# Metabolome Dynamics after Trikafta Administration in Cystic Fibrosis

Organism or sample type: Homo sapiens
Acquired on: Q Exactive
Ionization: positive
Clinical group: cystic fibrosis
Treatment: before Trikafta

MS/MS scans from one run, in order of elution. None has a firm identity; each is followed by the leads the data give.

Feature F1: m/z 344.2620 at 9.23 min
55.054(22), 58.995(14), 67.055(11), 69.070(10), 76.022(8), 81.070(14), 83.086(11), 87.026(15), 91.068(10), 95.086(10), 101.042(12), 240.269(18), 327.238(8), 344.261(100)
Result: Fragments with one fitting formula: 95.086 C7H11+, 83.086 C6H11+, 81.070 C6H9+, 69.070 C5H9+, 67.055 C5H7+, 55.054 C4H7+.

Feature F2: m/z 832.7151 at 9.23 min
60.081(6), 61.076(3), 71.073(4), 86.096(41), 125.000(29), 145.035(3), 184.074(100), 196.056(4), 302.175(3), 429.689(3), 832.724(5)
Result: A weak lead: PC O-40:1, C48H96NO7P, [M+H]+. What was isolated is the M+2 isotope of that ion.

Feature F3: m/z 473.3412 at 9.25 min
55.055(5) "C4H7+", 56.050(11) "C3H6N+", 57.070(7) "C4H9+", 69.070(6) "C5H9+", 74.060(10) "C3H8NO+", 83.085(5) "C6H11+", 116.053(12), 120.066(8) "C4H10NO3+", 130.051(5) "C5H8NO3+", 206.048(6), 268.299(10), 326.288(33) "C23H36N+", 456.313(9) "C28H42NO4+", 473.341(100) "precursor"
Result: Ion formula probably C28H45N2O4+.

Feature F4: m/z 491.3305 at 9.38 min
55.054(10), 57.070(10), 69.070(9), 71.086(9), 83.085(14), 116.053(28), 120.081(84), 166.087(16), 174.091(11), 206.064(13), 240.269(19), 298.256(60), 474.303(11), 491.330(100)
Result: Neutral losses: NH3 to 474.303. Fragments with one fitting formula: 71.086 C5H11+, 69.070 C5H9+, 57.070 C4H9+, 55.054 C4H7+.

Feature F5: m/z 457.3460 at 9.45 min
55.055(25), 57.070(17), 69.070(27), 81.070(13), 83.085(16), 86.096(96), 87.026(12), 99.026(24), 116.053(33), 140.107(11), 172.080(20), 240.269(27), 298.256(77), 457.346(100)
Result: Fragments with one fitting formula: 81.070 C6H9+, 69.070 C5H9+, 57.070 C4H9+, 55.055 C4H7+.

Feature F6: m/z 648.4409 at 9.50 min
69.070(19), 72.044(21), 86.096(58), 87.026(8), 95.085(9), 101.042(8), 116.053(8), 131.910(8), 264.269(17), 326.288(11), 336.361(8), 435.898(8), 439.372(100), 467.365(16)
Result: Fragments with one fitting formula: 72.044 C3H6NO+, 69.070 C5H9+.

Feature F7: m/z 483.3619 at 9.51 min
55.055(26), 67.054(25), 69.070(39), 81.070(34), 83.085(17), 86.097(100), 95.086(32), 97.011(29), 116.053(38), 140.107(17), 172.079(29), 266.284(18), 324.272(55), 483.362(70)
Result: Fragments with one fitting formula: 95.086 C7H11+, 86.097 C5H12N+, 69.070 C5H9+, 67.054 C5H7+, 55.055 C4H7+. Possible markers: 86.097 (leucine or isoleucine immonium). Ranked ion formulas (unconfirmed): C30H47N2O3+ 0.38.

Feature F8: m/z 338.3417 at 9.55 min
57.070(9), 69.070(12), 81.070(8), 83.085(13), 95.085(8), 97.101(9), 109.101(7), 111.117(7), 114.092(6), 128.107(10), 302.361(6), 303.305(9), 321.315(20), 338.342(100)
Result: Neutral losses: NH3 to 321.315, H2O + NH3 to 303.305. Fragments with one fitting formula: 114.092 C6H12NO+, 111.117 C8H15+, 81.070 C6H9+, 69.070 C5H9+, 57.070 C4H9+.

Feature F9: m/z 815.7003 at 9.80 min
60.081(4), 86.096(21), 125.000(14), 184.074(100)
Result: Ion formula probably C47H94N2O6P+. What was isolated is the M+2 isotope of that ion.

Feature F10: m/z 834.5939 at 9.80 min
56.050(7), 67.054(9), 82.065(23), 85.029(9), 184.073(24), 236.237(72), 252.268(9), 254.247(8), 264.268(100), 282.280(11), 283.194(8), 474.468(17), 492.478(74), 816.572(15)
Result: Fragments with one fitting formula: 85.029 C4H5O2+, 67.054 C5H7+, 56.050 C3H6N+.

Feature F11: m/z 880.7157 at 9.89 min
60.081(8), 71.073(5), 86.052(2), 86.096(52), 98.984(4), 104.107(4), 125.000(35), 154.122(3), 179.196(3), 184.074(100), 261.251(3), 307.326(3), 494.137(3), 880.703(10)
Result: Probably PC O-44:5, C52H96NO7P, as [M+H]+. What was isolated is the M+2 isotope of that ion.

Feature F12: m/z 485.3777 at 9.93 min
56.050(8) "C3H6N+", 57.070(14) "C4H9+", 69.070(18) "C5H9+", 74.006(10), 81.070(18) "C6H9+", 83.086(8) "C6H11+", 86.097(56) "C5H12N+", 87.026(8), 99.027(14), 116.053(20), 172.078(13), 268.299(12), 326.288(36), 485.378(100) "precursor"
Result: Ion formula probably C30H49N2O3+.

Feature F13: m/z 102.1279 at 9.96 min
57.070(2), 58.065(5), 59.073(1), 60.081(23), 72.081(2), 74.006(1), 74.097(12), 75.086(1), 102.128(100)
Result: Neutral losses: C2H4 to 74.097, C3H6 to 60.081. Fragments with one fitting formula: 74.097 C4H12N+, 72.081 C4H10N+, 60.081 C3H10N+, 58.065 C3H8N+, 57.070 C4H9+.
